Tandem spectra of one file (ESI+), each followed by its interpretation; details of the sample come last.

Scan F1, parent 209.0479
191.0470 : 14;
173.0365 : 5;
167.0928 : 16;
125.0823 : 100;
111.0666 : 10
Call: Low-mass fragments fit 111.0666 C4H7N4+. No formula scored well. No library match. Retention time: 15.0 min.

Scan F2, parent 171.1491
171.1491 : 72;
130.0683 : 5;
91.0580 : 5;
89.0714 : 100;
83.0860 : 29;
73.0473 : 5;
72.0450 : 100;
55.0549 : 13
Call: Likely formula C9H18N2O ([M+H]+, ion C9H19N2O+). Retention time: 15.0 min.
Fragment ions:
  55.0549 C4H7+
  72.0450 C3H6NO+ (loss of C6H13N)
  83.0860 C6H11+ (loss of C3H8N2O)
  89.0714 C3H9N2O+ (loss of C6H10)
  171.1491 precursor
Structure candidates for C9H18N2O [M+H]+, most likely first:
  3-Cyclohexyl-1,1-dimethylurea, CN(C)C(=O)NC1CCCCC1: 0.14
  not listed: 0.86

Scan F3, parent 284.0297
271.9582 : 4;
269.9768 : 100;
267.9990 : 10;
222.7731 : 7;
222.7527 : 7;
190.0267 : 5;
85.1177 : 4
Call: Reads as inorganic or metal-containing ion. Retention time: 15.1 min.

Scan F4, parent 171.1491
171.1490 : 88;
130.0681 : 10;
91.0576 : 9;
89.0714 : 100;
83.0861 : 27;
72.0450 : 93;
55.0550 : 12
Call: Likely formula C9H18N2O ([M+H]+, ion C9H19N2O+). Retention time: 15.1 min.
Fragment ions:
  55.0550 C4H7+
  72.0450 C3H6NO+ (loss of C6H13N)
  83.0861 C6H11+ (loss of C3H8N2O)
  89.0714 C3H9N2O+ (loss of C6H10)
  171.1490 precursor
Structure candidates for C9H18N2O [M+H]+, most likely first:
  3-Cyclohexyl-1,1-dimethylurea, CN(C)C(=O)NC1CCCCC1: 0.14
  not listed: 0.86

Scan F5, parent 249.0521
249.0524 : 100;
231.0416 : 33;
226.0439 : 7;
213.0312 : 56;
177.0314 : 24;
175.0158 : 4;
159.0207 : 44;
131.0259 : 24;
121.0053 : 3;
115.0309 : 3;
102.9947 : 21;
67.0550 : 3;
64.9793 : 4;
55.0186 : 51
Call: Ion formula probably C9H14O6P+. Retention time: 15.0 min.
Fragment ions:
  55.0186 C3H3O+
  67.0550 C5H7+
  121.0053 C3H6O3P+
  159.0207 C6H8O3P+ (loss of C3H6O3)
  175.0158 C6H8O4P+ (loss of C3H6O2)
  177.0314 C6H10O4P+ (loss of C3H4O2)
  213.0312 C9H10O4P+ (loss of 2 H2O)
  231.0416 C9H12O5P+ (loss of H2O)
  249.0524 precursor
Structure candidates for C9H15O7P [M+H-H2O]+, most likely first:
  3-[bis(2-carboxyethyl)phosphoryl]propanoic acid, O=C(O)CCP(=O)(CCC(=O)O)CCC(=O)O: 0.30
  not listed: 0.70

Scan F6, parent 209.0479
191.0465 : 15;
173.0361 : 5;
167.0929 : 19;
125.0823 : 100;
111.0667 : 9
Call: Low-mass fragments fit 111.0667 C4H7N4+. No formula scored well. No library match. Retention time: 15.1 min.

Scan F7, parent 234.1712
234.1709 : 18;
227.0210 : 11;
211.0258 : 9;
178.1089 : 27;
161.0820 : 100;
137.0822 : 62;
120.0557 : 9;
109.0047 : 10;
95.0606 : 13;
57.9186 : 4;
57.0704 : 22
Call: Likely formula C12H19N5 ([M+H]+, ion C12H20N5+). Retention time: 15.0 min.
Fragment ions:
  57.0704 C4H9+
  95.0606 C5H7N2+
  120.0557 C6H6N3+
  137.0822 C6H9N4+ (loss of C6H11N)
  161.0820 C8H9N4+ (loss of C4H11N)
  178.1089 C8H12N5+ (loss of C4H8)
  234.1709 precursor

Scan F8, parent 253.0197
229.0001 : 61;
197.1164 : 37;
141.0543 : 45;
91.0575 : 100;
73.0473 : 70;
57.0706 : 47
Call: Likely iron adduct ion: FeC7H17O4S+. A better scan would help confirm this. Retention time: 15.0 min.

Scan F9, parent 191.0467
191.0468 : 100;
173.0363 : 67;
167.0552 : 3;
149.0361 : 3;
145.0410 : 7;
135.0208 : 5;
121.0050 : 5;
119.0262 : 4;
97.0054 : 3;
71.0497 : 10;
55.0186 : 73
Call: Ion formula probably C7H12O4P+. Retention time: 15.0 min.
Fragment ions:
  55.0186 C3H3O+
  71.0497 C4H7O+
  97.0054 CH6O3P+ (loss of C6H6O)
  121.0050 C3H6O3P+ (loss of C4H6O)
  135.0208 C4H8O3P+ (loss of C3H4O)
  149.0361 C5H10O3P+ (loss of C2H2O)
  173.0363 C7H10O3P+ (loss of H2O)
  191.0468 precursor

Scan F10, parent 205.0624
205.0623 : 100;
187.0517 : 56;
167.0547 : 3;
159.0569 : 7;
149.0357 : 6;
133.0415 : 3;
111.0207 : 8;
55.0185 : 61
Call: Neutral losses: H2O to 187.0517, CH2O2 to 159.0569. Low-mass fragments fit 55.0185 C3H3O+. Formula candidates: C8H14O4P+ (score 0.48, explains 81%); C13H10NaO+ (score 0.17, explains 56%); C9H14ClO3+ (score 0.10, explains 81%). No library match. Retention time: 15.0 min.

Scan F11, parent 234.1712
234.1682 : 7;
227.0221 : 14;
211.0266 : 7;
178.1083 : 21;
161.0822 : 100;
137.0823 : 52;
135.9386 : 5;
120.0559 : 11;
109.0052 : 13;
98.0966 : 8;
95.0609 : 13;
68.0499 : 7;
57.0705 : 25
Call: Likely formula C12H19N5 ([M+H]+, ion C12H20N5+). Retention time: 15.1 min.
Fragment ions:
  57.0705 C4H9+
  68.0499 C4H6N+
  95.0609 C5H7N2+
  98.0966 C6H12N+
  120.0559 C6H6N3+
  137.0823 C6H9N4+ (loss of C6H11N)
  161.0822 C8H9N4+ (loss of C4H11N)
  178.1083 C8H12N5+ (loss of C4H8)

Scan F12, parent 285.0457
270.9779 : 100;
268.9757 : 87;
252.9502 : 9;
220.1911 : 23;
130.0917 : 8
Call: Reads as inorganic or metal-containing ion. A better scan would help confirm this. Retention time: 15.0 min.

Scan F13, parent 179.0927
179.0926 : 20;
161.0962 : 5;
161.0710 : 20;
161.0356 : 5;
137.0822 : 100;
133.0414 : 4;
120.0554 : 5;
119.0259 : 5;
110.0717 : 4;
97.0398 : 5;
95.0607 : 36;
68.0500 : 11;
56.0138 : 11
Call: Likely formula C8H10N4O ([M+H]+, ion C8H11N4O+). Retention time: 15.1 min.
Fragment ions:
  56.0138 C2H2NO+
  68.0500 C4H6N+
  95.0607 C5H7N2+ (loss of C3H4N2O)
  97.0398 C4H5N2O+ (loss of C4H6N2)
  110.0717 C5H8N3+ (loss of C3H3NO)
  120.0554 C6H6N3+ (loss of C2H5NO)
  137.0822 C6H9N4+ (loss of C2H2O)
  179.0926 precursor

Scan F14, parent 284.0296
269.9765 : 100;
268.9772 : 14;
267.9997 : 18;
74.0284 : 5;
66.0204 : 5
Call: Reads as inorganic or metal-containing ion. Retention time: 15.0 min.

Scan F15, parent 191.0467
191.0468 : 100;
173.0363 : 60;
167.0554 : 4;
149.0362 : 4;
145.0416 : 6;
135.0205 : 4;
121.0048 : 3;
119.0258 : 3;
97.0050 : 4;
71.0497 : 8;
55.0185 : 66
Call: Ion formula probably C7H12O4P+. Retention time: 15.1 min.
Fragment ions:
  55.0185 C3H3O+
  71.0497 C4H7O+
  97.0050 CH6O3P+ (loss of C6H6O)
  121.0048 C3H6O3P+ (loss of C4H6O)
  135.0205 C4H8O3P+ (loss of C3H4O)
  149.0362 C5H10O3P+ (loss of C2H2O)
  173.0363 C7H10O3P+ (loss of H2O)
  191.0468 precursor

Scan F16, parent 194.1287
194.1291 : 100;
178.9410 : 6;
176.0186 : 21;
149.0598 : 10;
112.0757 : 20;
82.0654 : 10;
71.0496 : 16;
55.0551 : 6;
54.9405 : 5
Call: Likely formula C10H15N3O ([M+H]+, ion C10H16N3O+). Retention time: 14.9 min.
Fragment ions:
  55.0551 C4H7+
  71.0496 C4H7O+
  82.0654 C5H8N+
  112.0757 C6H10NO+ (loss of C4H6N2)
  194.1291 precursor
Structure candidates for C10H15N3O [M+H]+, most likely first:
  Sabcomeline, CON=C(C#N)C1CN2CCC1CC2: 0.17
  3-[2-cyanoethyl(4-oxobutyl)amino]propanenitrile, N#CCCN(CCC#N)CCCC=O: 0.04
  not listed: 0.79

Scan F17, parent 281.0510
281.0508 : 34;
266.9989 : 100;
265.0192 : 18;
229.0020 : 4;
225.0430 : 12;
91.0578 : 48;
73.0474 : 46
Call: Reads as siloxane background ion. Retention time: 15.1 min.

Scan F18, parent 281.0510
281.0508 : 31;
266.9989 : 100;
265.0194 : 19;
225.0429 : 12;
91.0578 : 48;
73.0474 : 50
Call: Reads as siloxane background ion. Retention time: 15.0 min.

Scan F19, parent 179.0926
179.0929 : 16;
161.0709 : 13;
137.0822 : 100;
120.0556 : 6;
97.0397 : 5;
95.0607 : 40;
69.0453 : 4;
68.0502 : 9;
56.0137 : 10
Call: Likely formula C8H10N4O ([M+H]+, ion C8H11N4O+). Retention time: 15.0 min.
Fragment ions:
  56.0137 C2H2NO+
  68.0502 C4H6N+
  69.0453 C3H5N2+
  95.0607 C5H7N2+ (loss of C3H4N2O)
  97.0397 C4H5N2O+ (loss of C4H6N2)
  120.0556 C6H6N3+ (loss of C2H5NO)
  137.0822 C6H9N4+ (loss of C2H2O)
  179.0929 precursor

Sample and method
Acquired on: Q Exactive HF
Study design: Comparison of three solid phase extraction sorbents (C18, HLB, PPL) for extracting dissolved organic matter from river water for non-targeted LC-MS/MS. Two water types (RH2O and aH2O) were extracted with each sorbent, alongside blanks and a QC mix.
This injection: run type: blank
Dataset: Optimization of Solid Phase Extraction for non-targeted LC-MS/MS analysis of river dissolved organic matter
